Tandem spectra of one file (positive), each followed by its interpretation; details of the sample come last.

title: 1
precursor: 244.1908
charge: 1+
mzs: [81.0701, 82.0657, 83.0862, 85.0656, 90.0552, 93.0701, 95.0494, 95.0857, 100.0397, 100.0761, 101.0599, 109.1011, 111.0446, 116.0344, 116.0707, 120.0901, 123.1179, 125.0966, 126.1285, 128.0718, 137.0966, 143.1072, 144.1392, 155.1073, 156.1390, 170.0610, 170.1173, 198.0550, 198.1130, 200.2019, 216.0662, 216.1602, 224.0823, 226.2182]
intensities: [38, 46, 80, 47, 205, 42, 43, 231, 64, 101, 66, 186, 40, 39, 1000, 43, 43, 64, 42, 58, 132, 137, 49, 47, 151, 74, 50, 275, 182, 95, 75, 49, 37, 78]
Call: C13H26NO3+; most likely C13H25NO3 as [M+H]+. No structure assigned. RT 3.4 min.
Ranked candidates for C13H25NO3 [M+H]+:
- Val-C8:0, CCCCCCCC(=O)NC(C(=O)O)C(C)C (0.06)
- Ala-C10:0, CCCCCCCCCC(=O)NC(C)C(=O)O (0.04)
- other (0.90)
Peaks:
- 216.1602: C11H22NO3+ (loss of C2H4)
- 200.2019: C12H26NO+ (loss of CO2)
- 170.1173: C9H16NO2+ (loss of C4H10O)
- 156.1390: C9H18NO+ (loss of C4H8O2)
- 155.1073: C9H15O2+ (loss of C4H11NO)
- 144.1392: C8H18NO+ (loss of C5H8O2)
- 143.1072: C8H15O2+ (loss of C5H11NO)
- 128.0718: C6H10NO2+ (loss of C7H16O)
- 126.1285: C8H16N+ (loss of C5H10O3)
- 125.0966: C8H13O+ (loss of C5H13NO2)
- 123.1179: C9H15+ (loss of C4H11NO3)
- 116.0707: C5H10NO2+ (loss of C8H16O)
- 111.0446: C6H7O2+ (loss of C7H19NO)
- 109.1011: C8H13+ (loss of C5H13NO3)
- 101.0599: C5H9O2+ (loss of C8H17NO)
- 100.0761: C5H10NO+ (loss of C8H16O2)
- 100.0397: C4H6NO2+ (loss of C9H20O)
- 95.0857: C7H11+ (loss of C6H15NO3)
- 95.0494: C6H7O+ (loss of C7H19NO2)
- 93.0701: C7H9+ (loss of C6H17NO3)
- 90.0552: C3H8NO2+ (loss of C10H18O)
- 85.0656: C5H9O+ (loss of C8H17NO2)
- 83.0862: C6H11+ (loss of C7H15NO3)
- 82.0657: C5H8N+ (loss of C8H18O3)

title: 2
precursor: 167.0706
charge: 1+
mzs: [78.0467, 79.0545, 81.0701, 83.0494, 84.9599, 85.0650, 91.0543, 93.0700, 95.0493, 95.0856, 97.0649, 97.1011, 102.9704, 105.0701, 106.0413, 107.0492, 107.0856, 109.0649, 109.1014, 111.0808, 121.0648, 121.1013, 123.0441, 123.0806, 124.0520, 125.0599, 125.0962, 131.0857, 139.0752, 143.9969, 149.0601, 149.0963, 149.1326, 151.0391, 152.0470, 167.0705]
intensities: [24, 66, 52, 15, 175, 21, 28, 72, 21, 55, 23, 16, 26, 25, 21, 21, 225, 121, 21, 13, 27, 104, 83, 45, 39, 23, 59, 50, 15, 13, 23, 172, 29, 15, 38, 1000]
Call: C9H11O3+; most likely C9H10O3 as [M+H]+. No structure assigned. RT 3.5 min.
Peaks:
- 167.0705: C9H11O3+ precursor
- 152.0470: C8H8O3+•
- 151.0391: C8H7O3+ (loss of CH4)
- 149.0601: C9H9O2+ (loss of H2O)
- 139.0752: C8H11O2+ (loss of CO)
- 125.0599: C7H9O2+ (loss of C2H2O)
- 124.0520: C7H8O2+•
- 123.0806: C8H11O+ (loss of CO2)
- 123.0441: C7H7O2+ (loss of C2H4O)
- 121.0648: C8H9O+ (loss of CH2O2)
- 111.0808: C7H11O+ (loss of C2O2)
- 109.0649: C7H9O+ (loss of C2H2O2)
- 107.0492: C7H7O+ (loss of C2H4O2)
- 105.0701: C8H9+ (loss of CH2O3)
- 97.0649: C6H9O+ (loss of C3H2O2)
- 95.0856: C7H11+ (loss of C2O3)
- 95.0493: C6H7O+ (loss of C3H4O2)
- 93.0700: C7H9+ (loss of C2H2O3)
- 91.0543: C7H7+ (loss of C2H4O3)
- 85.0650: C5H9O+ (loss of C4H2O2)
- 83.0494: C5H7O+ (loss of C4H4O2)
- 81.0701: C6H9+ (loss of C3H2O3)
- 79.0545: C6H7+ (loss of C3H4O3)
- 78.0467: C6H6+•

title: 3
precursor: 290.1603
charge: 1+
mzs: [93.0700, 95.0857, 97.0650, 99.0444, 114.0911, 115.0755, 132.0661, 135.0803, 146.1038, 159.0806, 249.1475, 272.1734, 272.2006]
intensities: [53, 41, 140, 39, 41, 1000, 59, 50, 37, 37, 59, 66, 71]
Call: Ion formula probably C13H24NO6+. RT 3.5 min.
Peaks:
- 135.0803: C9H11O+ (loss of C4H13NO5)
- 132.0661: C5H10NO3+ (loss of C8H14O3)
- 115.0755: C6H11O2+ (loss of C7H13NO4)
- 114.0911: C6H12NO+ (loss of C7H12O5)
- 97.0650: C6H9O+ (loss of C7H15NO5)
- 95.0857: C7H11+ (loss of C6H13NO6)
- 93.0700: C7H9+ (loss of C6H15NO6)

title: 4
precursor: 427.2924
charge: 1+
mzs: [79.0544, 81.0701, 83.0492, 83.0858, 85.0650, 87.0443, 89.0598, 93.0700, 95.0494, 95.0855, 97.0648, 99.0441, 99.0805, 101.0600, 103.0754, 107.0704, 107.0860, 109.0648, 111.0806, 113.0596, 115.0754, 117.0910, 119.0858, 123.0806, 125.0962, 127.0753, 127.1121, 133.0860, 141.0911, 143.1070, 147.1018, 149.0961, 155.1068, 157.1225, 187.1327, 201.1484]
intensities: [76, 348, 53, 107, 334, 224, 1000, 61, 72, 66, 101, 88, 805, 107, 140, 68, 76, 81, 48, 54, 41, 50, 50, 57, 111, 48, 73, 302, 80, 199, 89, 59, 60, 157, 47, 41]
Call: C20H43O9+; most likely C20H42O9 as [M+H]+. No structure assigned. A better scan would help confirm this. RT 3.4 min.
Peaks:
- 201.1484: C11H21O3+
- 187.1327: C10H19O3+
- 157.1225: C9H17O2+
- 155.1068: C9H15O2+
- 149.0961: C10H13O+
- 147.1018: C7H15O3+
- 143.1070: C8H15O2+
- 141.0911: C8H13O2+
- 133.0860: C6H13O3+
- 127.1121: C8H15O+
- 127.0753: C7H11O2+
- 125.0962: C8H13O+
- 123.0806: C8H11O+
- 119.0858: C9H11+
- 117.0910: C6H13O2+
- 115.0754: C6H11O2+
- 113.0596: C6H9O2+
- 111.0806: C7H11O+
- 109.0648: C7H9O+
- 107.0860: C8H11+
- 107.0704: C4H11O3+
- 103.0754: C5H11O2+
- 101.0600: C5H9O2+
- 99.0805: C6H11O+
- 99.0441: C5H7O2+
- 97.0648: C6H9O+
- 95.0855: C7H11+
- 95.0494: C6H7O+
- 93.0700: C7H9+
- 89.0598: C4H9O2+
- 87.0443: C4H7O2+
- 85.0650: C5H9O+
- 83.0858: C6H11+
- 83.0492: C5H7O+
- 81.0701: C6H9+
- 79.0544: C6H7+

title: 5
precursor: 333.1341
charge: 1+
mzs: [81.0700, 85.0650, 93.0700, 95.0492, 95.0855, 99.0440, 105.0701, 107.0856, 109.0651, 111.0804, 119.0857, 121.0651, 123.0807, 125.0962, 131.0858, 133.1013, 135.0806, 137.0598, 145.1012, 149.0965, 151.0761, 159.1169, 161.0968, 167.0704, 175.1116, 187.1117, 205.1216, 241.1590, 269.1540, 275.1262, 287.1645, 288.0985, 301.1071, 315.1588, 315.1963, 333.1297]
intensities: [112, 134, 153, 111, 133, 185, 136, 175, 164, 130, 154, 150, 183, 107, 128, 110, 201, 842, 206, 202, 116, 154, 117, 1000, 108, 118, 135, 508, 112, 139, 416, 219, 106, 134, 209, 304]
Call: Ion formula probably C18H21O6+. RT 3.4 min.
Peaks:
- 333.1297: C18H21O6+ precursor
- 301.1071: C17H17O5+ (loss of CH4O)
- 288.0985: C16H16O5+•
- 205.1216: C13H17O2+ (loss of C5H4O4)
- 187.1117: C13H15O+ (loss of C5H6O5)
- 175.1116: C12H15O+ (loss of C6H6O5)
- 167.0704: C9H11O3+ (loss of C9H10O3)
- 161.0968: C11H13O+ (loss of C7H8O5)
- 159.1169: C12H15+ (loss of C6H6O6)
- 151.0761: C9H11O2+ (loss of C9H10O4)
- 149.0965: C10H13O+ (loss of C8H8O5)
- 145.1012: C11H13+ (loss of C7H8O6)
- 137.0598: C8H9O2+ (loss of C10H12O4)
- 135.0806: C9H11O+ (loss of C9H10O5)
- 133.1013: C10H13+
- 131.0858: C10H11+
- 125.0962: C8H13O+
- 123.0807: C8H11O+
- 121.0651: C8H9O+
- 119.0857: C9H11+
- 111.0804: C7H11O+
- 109.0651: C7H9O+
- 107.0856: C8H11+
- 105.0701: C8H9+
- 99.0440: C5H7O2+
- 95.0855: C7H11+
- 95.0492: C6H7O+
- 93.0700: C7H9+
- 85.0650: C5H9O+
- 81.0700: C6H9+

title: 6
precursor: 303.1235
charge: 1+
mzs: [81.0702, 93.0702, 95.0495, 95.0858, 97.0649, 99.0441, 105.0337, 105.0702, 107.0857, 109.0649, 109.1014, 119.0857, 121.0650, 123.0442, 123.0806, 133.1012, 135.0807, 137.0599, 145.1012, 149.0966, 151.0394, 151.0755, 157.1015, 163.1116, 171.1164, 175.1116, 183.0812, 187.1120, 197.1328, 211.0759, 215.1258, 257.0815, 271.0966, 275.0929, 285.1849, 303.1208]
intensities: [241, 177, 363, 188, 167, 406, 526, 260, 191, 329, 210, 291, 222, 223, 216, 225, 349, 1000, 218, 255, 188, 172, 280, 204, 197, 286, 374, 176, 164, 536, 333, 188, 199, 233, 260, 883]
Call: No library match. Formula candidates: C17H19O5+ 0.76. Under C17H19O5+: fragments: 271.0966 C16H15O4+, 257.0815 C15H13O4+, 211.0759 C14H11O2+, 197.1328 C15H17+, 187.1120 C13H15O+, 183.0812 C13H11O+, 175.1116 C12H15O+, 171.1164 C13H15+, 163.1116 C11H15O+, 157.1015 C12H13+, 151.0755 C9H11O2+, 151.0394 C8H7O3+, 149.0966 C10H13O+, 145.1012 C11H13+, 137.0599 C8H9O2+, 135.0807 C9H11O+, 133.1012 C10H13+, 123.0806 C8H11O+, 123.0442 C7H7O2+, 121.0650 C8H9O+, 119.0857 C9H11+, 109.1014 C8H13+, 109.0649 C7H9O+, 107.0857 C8H11+, 105.0702 C8H9+, 105.0337 C7H5O+, 99.0441 C5H7O2+, 97.0649 C6H9O+, 95.0858 C7H11+, 95.0495 C6H7O+, 93.0702 C7H9+, 81.0702 C6H9+. Neutral losses: C2H4 to 275.0929, CH4O to 271.0966, C2H6O to 257.0815. RT 3.5 min.

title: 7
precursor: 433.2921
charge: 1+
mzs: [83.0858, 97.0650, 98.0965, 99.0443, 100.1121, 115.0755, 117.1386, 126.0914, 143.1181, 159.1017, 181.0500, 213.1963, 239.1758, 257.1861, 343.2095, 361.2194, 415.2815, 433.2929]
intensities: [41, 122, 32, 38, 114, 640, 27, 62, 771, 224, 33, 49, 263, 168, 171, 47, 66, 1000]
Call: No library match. Formula candidates: C21H41N2O7+ 0.85. The first would be C21H40N2O7 as [M+H]+. Under C21H41N2O7+: main product ions: 415.2815 C21H39N2O6+, 257.1861 C13H25N2O3+, 239.1758 C13H23N2O2+, 213.1963 C12H25N2O+, 181.0500 C9H9O4+, 159.1017 C8H15O3+, 143.1181 C7H15N2O+, 126.0914 C7H12NO+, 115.0755 C6H11O2+, 100.1121 C6H14N+, 99.0443 C5H7O2+, 98.0965 C6H12N+, 97.0650 C6H9O+, 83.0858 C6H11+. RT 3.5 min.

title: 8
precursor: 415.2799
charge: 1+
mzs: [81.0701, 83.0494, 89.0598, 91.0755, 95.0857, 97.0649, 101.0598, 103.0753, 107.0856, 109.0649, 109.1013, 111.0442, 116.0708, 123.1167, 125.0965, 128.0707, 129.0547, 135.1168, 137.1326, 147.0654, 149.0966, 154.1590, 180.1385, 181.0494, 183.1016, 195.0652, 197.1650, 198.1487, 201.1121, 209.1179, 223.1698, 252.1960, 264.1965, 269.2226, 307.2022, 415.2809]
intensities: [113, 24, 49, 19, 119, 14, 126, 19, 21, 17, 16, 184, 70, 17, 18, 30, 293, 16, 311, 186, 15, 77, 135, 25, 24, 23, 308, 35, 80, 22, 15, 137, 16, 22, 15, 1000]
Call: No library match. Formula candidates: C21H39N2O6+ 0.31. By mass alone: 154.1590 C10H20N+, 147.0654 C6H11O4+, 137.1326 C10H17+, 129.0547 C6H9O3+, 128.0707 C6H10NO2+, 125.0965 C8H13O+, 123.1167 C9H15+, 116.0708 C5H10NO2+, 111.0442 C6H7O2+, 109.1013 C8H13+, 109.0649 C7H9O+, 107.0856 C8H11+, 103.0753 C5H11O2+, 101.0598 C5H9O2+, 95.0857 C7H11+, 91.0755 C4H11O2+, 89.0598 C4H9O2+, 83.0494 C5H7O+, 81.0701 C6H9+. RT 3.5 min.

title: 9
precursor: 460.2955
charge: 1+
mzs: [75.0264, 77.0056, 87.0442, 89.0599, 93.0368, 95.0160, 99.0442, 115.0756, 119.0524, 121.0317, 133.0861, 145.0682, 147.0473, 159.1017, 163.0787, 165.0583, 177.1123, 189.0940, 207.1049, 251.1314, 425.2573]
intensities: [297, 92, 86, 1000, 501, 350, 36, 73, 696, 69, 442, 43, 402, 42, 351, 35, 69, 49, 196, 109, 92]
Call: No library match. No confident formula. By mass alone: 133.0861 C6H13O3+, 115.0756 C6H11O2+, 89.0599 C4H9O2+, 87.0442 C4H7O2+. RT 3.5 min.

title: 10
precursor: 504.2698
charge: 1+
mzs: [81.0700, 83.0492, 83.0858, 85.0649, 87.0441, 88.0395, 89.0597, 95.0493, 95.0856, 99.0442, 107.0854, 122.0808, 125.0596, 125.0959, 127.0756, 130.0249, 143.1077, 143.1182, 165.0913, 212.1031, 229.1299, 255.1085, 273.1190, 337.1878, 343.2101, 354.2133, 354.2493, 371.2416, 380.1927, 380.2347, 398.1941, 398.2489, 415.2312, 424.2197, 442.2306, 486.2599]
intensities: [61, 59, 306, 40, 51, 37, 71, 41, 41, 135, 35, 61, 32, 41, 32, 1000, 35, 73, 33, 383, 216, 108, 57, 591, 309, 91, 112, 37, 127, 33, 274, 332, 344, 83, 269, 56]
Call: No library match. No confident formula. By mass alone: 143.1182 C7H15N2O+, 122.0808 C4H12NO3+, 99.0442 C5H7O2+, 89.0597 C4H9O2+, 87.0441 C4H7O2+, 83.0858 C6H11+, 83.0492 C5H7O+, 81.0700 C6H9+. RT 3.4 min.

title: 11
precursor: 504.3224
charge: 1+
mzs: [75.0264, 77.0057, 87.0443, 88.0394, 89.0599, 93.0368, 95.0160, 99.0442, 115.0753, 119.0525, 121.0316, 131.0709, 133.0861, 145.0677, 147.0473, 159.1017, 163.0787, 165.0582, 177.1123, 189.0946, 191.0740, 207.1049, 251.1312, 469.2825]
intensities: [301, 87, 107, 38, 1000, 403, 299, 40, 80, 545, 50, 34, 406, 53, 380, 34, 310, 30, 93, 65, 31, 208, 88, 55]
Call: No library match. No confident formula. By mass alone: 133.0861 C6H13O3+, 115.0753 C6H11O2+, 89.0599 C4H9O2+, 87.0443 C4H7O2+. RT 3.5 min.

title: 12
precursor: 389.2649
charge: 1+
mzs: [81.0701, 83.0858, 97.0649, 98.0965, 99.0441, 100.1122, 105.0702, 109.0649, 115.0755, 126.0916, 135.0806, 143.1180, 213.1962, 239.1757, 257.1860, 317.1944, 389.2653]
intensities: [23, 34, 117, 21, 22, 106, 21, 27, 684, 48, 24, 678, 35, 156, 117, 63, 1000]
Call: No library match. Formula candidates: C19H37N2O6+ 0.66. The first would be C19H36N2O6 as [M+H]+. Under C19H37N2O6+: fragment formulas: 257.1860 C13H25N2O3+, 239.1757 C13H23N2O2+, 213.1962 C12H25N2O+, 143.1180 C7H15N2O+, 126.0916 C7H12NO+, 115.0755 C6H11O2+, 100.1122 C6H14N+, 97.0649 C6H9O+, 83.0858 C6H11+. RT 3.4 min.

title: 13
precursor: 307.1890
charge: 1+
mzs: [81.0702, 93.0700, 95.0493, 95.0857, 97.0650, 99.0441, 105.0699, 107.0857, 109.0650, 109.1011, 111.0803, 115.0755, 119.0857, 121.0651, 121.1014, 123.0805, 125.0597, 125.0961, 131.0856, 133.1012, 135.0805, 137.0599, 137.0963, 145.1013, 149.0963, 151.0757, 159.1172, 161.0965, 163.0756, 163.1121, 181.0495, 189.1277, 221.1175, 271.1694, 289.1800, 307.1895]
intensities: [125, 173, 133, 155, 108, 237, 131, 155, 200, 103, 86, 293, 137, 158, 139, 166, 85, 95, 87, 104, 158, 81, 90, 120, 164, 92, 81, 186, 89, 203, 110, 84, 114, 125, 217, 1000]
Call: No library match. No confident formula. By mass alone: 163.1121 C11H15O+, 159.1172 C12H15+, 151.0757 C9H11O2+, 149.0963 C10H13O+, 145.1013 C11H13+, 137.0963 C9H13O+, 135.0805 C9H11O+, 133.1012 C10H13+, 131.0856 C10H11+, 125.0961 C8H13O+, 125.0597 C7H9O2+, 123.0805 C8H11O+, 121.1014 C9H13+, 121.0651 C8H9O+, 119.0857 C9H11+, 115.0755 C6H11O2+, 111.0803 C7H11O+, 109.1011 C8H13+, 109.0650 C7H9O+, 107.0857 C8H11+, 105.0699 C8H9+, 99.0441 C5H7O2+, 97.0650 C6H9O+, 95.0857 C7H11+, 95.0493 C6H7O+, 93.0700 C7H9+, 81.0702 C6H9+. RT 3.5 min.

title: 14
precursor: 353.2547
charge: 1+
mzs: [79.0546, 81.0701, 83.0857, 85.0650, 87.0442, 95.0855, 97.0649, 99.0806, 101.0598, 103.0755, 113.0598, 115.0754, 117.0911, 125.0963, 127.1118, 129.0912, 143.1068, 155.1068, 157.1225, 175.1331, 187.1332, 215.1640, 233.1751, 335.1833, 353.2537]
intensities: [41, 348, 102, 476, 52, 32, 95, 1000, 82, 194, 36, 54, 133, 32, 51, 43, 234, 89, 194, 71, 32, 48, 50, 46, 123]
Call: C17H37O7+; most likely C17H36O7 as [M+H]+. No structure assigned. A better scan would help confirm this. RT 3.5 min.
Ranked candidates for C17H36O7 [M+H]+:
- CC(O)COC(C)COC(C)COC(C)COC(C)COCCO (in silico) (0.05)
- CC(CO)OCC(C)OCC(C)OCC(C)OCC(C)OCCO (in silico) (0.05)
- other (0.90)
Peaks:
- 353.2537: C17H37O7+ precursor
- 233.1751: C12H25O4+ (loss of C5H12O3)
- 175.1331: C9H19O3+ (loss of C8H18O4)
- 157.1225: C9H17O2+ (loss of C8H20O5)
- 155.1068: C9H15O2+ (loss of C8H22O5)
- 143.1068: C8H15O2+
- 129.0912: C7H13O2+
- 127.1118: C8H15O+
- 117.0911: C6H13O2+
- 115.0754: C6H11O2+
- 103.0755: C5H11O2+
- 101.0598: C5H9O2+
- 99.0806: C6H11O+
- 97.0649: C6H9O+
- 87.0442: C4H7O2+
- 85.0650: C5H9O+
- 83.0857: C6H11+
- 81.0701: C6H9+
- 79.0546: C6H7+

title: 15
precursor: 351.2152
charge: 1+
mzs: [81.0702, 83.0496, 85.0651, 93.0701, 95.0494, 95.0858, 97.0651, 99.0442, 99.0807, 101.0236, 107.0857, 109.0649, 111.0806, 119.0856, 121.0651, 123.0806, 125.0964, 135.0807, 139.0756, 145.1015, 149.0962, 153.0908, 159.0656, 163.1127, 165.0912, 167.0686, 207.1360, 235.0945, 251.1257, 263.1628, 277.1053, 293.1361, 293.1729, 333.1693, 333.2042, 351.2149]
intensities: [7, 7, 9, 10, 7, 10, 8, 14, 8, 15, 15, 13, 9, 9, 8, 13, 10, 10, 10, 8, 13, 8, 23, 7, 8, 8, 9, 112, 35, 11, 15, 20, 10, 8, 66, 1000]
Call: C18H32NaO5+; most likely C18H32O5 as [M+Na]+. No structure assigned. A better scan would help confirm this. RT 3.4 min.
Peaks:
- 351.2149: C18H32NaO5+ precursor
- 333.2042: C18H30NaO4+ (loss of H2O)
- 293.1729: C15H26NaO4+ (loss of C3H6O)
- 293.1361: C14H22NaO5+ (loss of C4H10)
- 263.1628: C14H24NaO3+ (loss of C4H8O2)
- 251.1257: C12H20NaO4+ (loss of C6H12O)
- 235.0945: C11H16NaO4+ (loss of C7H16O)
- 207.1360: C11H20NaO2+ (loss of C7H12O3)
- 167.0686: C7H12NaO3+ (loss of C11H20O2)
- 165.0912: C10H13O2+ (loss of C8H19NaO3)
- 163.1127: C11H15O+ (loss of C7H17NaO4)
- 159.0656: C7H11O4+ (loss of C11H21NaO)
- 153.0908: C9H13O2+ (loss of C9H19NaO3)
- 149.0962: C10H13O+
- 145.1015: C11H13+
- 139.0756: C8H11O2+
- 135.0807: C9H11O+
- 125.0964: C8H13O+
- 123.0806: C8H11O+
- 121.0651: C8H9O+
- 119.0856: C9H11+
- 111.0806: C7H11O+
- 109.0649: C7H9O+
- 107.0857: C8H11+
- 101.0236: C4H5O3+
- 99.0807: C6H11O+
- 99.0442: C5H7O2+
- 97.0651: C6H9O+
- 95.0858: C7H11+
- 95.0494: C6H7O+
- 93.0701: C7H9+
- 85.0651: C5H9O+
- 83.0496: C5H7O+
- 81.0702: C6H9+

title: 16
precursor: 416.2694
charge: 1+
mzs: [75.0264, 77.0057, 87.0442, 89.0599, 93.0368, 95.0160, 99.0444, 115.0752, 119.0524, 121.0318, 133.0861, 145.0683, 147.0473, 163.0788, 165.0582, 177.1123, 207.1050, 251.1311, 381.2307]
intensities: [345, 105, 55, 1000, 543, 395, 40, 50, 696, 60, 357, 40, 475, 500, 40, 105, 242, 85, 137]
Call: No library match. No confident formula. By mass alone: 133.0861 C6H13O3+, 89.0599 C4H9O2+, 87.0442 C4H7O2+. RT 3.4 min.

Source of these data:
Organism listed for the study: Homo sapiens
MS platform: Q Exactive
Material: surface swab
Setting: house
Extract: ethanol
Dataset: Homechem LCMS data
Tags: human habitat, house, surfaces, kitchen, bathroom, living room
